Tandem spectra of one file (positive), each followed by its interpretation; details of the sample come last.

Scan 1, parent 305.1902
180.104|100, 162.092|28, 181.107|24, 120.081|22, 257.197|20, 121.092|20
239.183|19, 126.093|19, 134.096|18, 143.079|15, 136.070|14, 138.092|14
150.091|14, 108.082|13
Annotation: Low-mass fragments fit 126.093 C7H12NO+, 108.082 C7H10N+. It comes off at 333 s.

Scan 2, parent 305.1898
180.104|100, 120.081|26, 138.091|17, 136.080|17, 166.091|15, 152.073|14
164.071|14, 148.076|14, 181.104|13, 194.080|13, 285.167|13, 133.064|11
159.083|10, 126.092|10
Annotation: Likely formula C17H24N2O3 ([M+H]+, ion C17H25N2O3+). A better scan would help confirm this. Confidence 0.70. It comes off at 307 s.
Peaks:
  m/z 194.080 C10H12NO3+
  m/z 180.104 C10H14NO2+
  m/z 164.071 C9H10NO2+
  m/z 148.076 C9H10NO+
  m/z 138.091 C8H12NO+
  m/z 133.064 C9H9O+
  m/z 126.092 C7H12NO+
  m/z 120.081 C8H10N+

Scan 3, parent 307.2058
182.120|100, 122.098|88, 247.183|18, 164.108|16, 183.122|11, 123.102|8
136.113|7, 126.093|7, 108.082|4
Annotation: Ion formula probably C17H27N2O3+. Confidence 0.51. It comes off at 345 s.
Peaks:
  m/z 247.183 C15H23N2O+ loss of C2H4O2
  m/z 182.120 C10H16NO2+
  m/z 164.108 C10H14NO+
  m/z 136.113 C9H14N+
  m/z 126.093 C7H12NO+
  m/z 122.098 C8H12N+
  m/z 108.082 C7H10N+

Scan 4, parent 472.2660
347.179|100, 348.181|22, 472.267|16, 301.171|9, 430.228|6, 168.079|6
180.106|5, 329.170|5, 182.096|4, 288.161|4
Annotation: Candidate ion formulas, none certain: C26H38N3O3S+ (100% of fragment height). It comes off at 288 s.

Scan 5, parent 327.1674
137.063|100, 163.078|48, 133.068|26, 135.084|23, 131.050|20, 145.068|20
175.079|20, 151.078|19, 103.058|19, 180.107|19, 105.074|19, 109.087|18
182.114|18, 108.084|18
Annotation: Ion formula probably C17H24N2NaO3+. Another ion of the same compound would help confirm this. Much of the strong signal is not assigned to this ion. It comes off at 282 s.

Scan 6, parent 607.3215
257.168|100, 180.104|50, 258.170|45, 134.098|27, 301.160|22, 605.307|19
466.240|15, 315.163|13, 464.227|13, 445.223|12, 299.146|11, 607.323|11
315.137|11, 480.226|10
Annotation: Ion formula probably C33H43N4O7+. A better scan would help confirm this. Confidence 0.67. It comes off at 328 s.
Peaks:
  m/z 466.240 C31H32NO3+
  m/z 301.160 C22H21O+
  m/z 299.146 C22H19O+
  m/z 180.104 C10H14NO2+
  m/z 134.098 C9H12N+

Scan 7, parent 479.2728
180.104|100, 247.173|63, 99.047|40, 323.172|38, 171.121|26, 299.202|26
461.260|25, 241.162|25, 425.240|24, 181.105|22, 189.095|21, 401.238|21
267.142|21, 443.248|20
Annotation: Neutral losses: H2O to 461.260, 2 H2O to 443.248, 3 H2O to 425.240. It comes off at 337 s.

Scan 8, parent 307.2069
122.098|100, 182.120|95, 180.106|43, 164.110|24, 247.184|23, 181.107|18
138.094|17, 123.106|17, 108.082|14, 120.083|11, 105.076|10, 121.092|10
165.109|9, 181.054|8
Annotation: Neutral losses: C2H4O2 to 247.184. It comes off at 348 s.

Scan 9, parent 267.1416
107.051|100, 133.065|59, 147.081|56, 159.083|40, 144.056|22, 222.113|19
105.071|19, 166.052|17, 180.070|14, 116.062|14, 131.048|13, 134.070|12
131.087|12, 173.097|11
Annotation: Ion formula probably C18H19O2+. It comes off at 308 s.

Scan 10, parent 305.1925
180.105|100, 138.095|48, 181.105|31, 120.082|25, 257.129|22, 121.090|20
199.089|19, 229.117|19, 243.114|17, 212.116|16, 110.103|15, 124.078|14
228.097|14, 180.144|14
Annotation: No annotation. It comes off at 296 s.

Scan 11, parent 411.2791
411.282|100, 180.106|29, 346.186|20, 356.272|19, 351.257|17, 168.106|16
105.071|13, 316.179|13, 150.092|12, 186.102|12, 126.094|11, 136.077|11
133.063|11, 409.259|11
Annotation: Neutral losses: C2H4O2 to 351.257. Low-mass fragments fit 136.077 C8H10NO+, 105.071 C8H9+. It comes off at 348 s.

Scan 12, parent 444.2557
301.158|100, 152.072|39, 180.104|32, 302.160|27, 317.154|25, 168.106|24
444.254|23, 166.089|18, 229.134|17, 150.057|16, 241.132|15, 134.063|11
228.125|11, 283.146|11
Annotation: Likely formula C24H33N3O5 ([M+H]+, ion C24H34N3O5+). A better scan would help confirm this. Confidence 0.84. It comes off at 277 s.
Peaks:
  m/z 444.254 C24H34N3O5+ precursor
  m/z 317.154 C22H21O2+
  m/z 283.146 C17H19N2O2+
  m/z 229.134 C14H17N2O+
  m/z 228.125 C11H18NO4+
  m/z 180.104 C10H14NO2+
  m/z 152.072 C8H10NO2+

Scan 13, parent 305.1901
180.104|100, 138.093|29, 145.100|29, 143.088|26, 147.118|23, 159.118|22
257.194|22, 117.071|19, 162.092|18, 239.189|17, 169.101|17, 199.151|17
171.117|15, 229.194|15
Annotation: Low-mass fragments fit 171.117 C13H15+, 159.118 C12H15+, 147.118 C11H15+, 117.071 C9H9+. It comes off at 332 s.

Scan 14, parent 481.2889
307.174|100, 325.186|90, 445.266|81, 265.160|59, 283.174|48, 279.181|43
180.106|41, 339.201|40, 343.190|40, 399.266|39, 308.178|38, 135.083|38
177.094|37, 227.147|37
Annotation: Neutral losses: 2 H2O to 445.266. It comes off at 319 s.

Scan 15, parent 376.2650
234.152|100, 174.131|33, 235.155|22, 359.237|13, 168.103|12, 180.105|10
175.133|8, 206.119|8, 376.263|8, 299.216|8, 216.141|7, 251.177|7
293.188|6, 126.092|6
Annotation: Ion formula probably C21H34N3O3+. A better scan would help confirm this. Confidence 0.57. It comes off at 280 s.
Peaks:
  m/z 376.263 C21H34N3O3+ precursor
  m/z 359.237 C21H31N2O3+ loss of NH3
  m/z 293.188 C16H25N2O3+ loss of C5H9N
  m/z 251.177 C14H23N2O2+
  m/z 234.152 C14H20NO2+
  m/z 216.141 C14H18NO+
  m/z 206.119 C12H16NO2+
  m/z 168.103 C9H14NO2+
  m/z 126.092 C7H12NO+

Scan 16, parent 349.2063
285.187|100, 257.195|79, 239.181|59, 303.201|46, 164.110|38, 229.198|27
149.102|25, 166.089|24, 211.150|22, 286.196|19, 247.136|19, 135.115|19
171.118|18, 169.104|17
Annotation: Ion formula C20H29O5+; adduct and structure open. A better scan would help confirm this. Much of the strong signal is not assigned to this ion. It comes off at 329 s.

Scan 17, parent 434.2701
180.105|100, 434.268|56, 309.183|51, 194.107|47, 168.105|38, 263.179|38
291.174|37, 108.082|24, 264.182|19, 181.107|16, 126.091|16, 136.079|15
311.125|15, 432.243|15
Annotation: Ion formula probably C23H36N3O5+. A better scan would help confirm this. Confidence 0.88. It comes off at 304 s.
Peaks:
  m/z 434.268 C23H36N3O5+ precursor
  m/z 291.174 C21H23O+
  m/z 264.182 C12H26NO5+
  m/z 126.091 C7H12NO+
  m/z 108.082 C7H10N+

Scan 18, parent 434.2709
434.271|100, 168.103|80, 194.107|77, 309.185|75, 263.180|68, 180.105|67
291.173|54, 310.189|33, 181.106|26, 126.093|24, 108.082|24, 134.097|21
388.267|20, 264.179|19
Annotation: Low-mass fragments fit 134.097 C9H12N+, 108.082 C7H10N+. Candidate ion formulas, none certain: C21H41NO6P+ (81% of fragment height). It comes off at 308 s.

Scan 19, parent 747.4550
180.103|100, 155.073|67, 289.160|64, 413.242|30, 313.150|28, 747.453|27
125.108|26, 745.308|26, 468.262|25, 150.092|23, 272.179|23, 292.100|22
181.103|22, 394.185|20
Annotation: Low-mass fragments fit 125.108 C7H13N2+. It comes off at 309 s.

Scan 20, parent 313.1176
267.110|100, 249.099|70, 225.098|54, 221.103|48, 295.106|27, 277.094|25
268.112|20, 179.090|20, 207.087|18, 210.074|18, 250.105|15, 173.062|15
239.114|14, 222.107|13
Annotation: Neutral losses: H2O to 295.106, 2 H2O to 277.094, CH2O2 to 267.110, CH2O2 + H2O to 249.099. Candidate ion formulas, none certain: C12H17N4O6+ (82% of fragment height). It comes off at 285 s.

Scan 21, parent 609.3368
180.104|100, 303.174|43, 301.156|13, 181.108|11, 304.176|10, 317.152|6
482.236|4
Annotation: Likely formula C33H44N4O7 ([M+H]+, ion C33H45N4O7+). Confidence 0.84. It comes off at 350 s.
Peaks:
  m/z 482.236 C31H32NO4+
  m/z 303.174 C22H23O+
  m/z 301.156 C17H21N2O3+
  m/z 180.104 C10H14NO2+
Possible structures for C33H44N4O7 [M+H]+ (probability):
  CCC1=C(C)C(Cc2[nH]c(Cc3[nH]c(CC4NC(=O)C(C)=C4CCO)c(C)c3CCC(=O)O)c(CCC(=O)O)c2C)NC1=O (30%)
  CC=C1C(=O)NC(Cc2[nH]c(Cc3[nH]c(=CC4NC(=O)C(C)C4CC)c(=CO)c3CCC(=O)O)c(CCC(=O)O)c2C)C1C (4%)
  CCC1C(=O)NC(Cc2[nH]c(Cc3[nH]c(C=C4NC(=O)C(C)C4CC)c(C)c3CCC(=O)O)c(CCC(=O)O)c2C)C1=CO (4%)
  not listed (62%)

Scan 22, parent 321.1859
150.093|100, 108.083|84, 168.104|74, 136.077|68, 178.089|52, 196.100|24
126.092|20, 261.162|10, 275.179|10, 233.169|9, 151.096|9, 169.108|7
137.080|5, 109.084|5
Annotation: Likely formula C17H24N2O4 ([M+H]+, ion C17H25N2O4+). Confidence 0.90. It comes off at 305 s.
Peaks:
  m/z 275.179 C16H23N2O2+ loss of CH2O2
  m/z 261.162 C15H21N2O2+ loss of C2H4O2
  m/z 168.104 C9H14NO2+
  m/z 136.077 C8H10NO+
  m/z 126.092 C7H12NO+
  m/z 108.083 C7H10N+

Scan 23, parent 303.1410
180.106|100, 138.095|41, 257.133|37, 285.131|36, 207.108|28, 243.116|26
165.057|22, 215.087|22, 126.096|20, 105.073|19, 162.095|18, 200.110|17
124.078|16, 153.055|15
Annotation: Neutral losses: H2O to 285.131, CH2O2 to 257.133. It comes off at 297 s.

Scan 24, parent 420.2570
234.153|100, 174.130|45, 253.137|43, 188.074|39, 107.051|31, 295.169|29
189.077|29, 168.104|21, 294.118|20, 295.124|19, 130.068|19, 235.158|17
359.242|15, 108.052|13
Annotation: No annotation. It comes off at 299 s.

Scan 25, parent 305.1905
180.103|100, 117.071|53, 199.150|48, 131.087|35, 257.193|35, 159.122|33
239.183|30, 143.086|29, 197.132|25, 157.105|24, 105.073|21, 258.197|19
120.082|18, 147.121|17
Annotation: Low-mass fragments fit 143.086 C11H11+, 131.087 C10H11+, 117.071 C9H9+. It comes off at 329 s.

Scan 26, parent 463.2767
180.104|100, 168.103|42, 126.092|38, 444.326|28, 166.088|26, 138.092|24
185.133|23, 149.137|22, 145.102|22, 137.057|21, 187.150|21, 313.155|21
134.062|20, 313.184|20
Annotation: Low-mass fragments fit 145.102 C11H13+. It comes off at 346 s.

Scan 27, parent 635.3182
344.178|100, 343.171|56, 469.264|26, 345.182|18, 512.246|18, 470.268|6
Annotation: Ion formula probably C34H43N4O8+. Confidence 0.53. It comes off at 294 s.
Peaks:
  m/z 512.246 C32H34NO5+
  m/z 344.178 C22H22N3O+
  m/z 343.171 C24H23O2+

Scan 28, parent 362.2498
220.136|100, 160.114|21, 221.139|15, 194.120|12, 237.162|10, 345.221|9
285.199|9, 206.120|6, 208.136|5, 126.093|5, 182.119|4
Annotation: Candidate ion formulas, none certain: C17H36N3O3S+ (78% of fragment height). It comes off at 276 s.

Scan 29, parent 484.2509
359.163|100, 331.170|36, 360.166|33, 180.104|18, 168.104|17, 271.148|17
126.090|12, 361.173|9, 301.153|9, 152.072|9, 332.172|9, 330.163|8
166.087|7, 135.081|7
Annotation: Ion formula probably C26H34N3O6+. Confidence 0.66. It comes off at 342 s.
Peaks:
  m/z 331.170 C23H23O2+
  m/z 301.153 C17H21N2O3+
  m/z 271.148 C21H19+
  m/z 180.104 C10H14NO2+
  m/z 166.087 C9H12NO2+
  m/z 152.072 C8H10NO2+
  m/z 135.081 C9H11O+
  m/z 126.090 C7H12NO+

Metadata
The study covers: Homo sapiens, Rattus norvegicus
Instrument: maXis
Preparation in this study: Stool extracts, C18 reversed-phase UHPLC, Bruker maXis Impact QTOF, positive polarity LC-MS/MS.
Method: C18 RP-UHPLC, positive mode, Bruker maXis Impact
Material: stool
Data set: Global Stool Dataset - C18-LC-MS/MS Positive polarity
Keywords: Stool
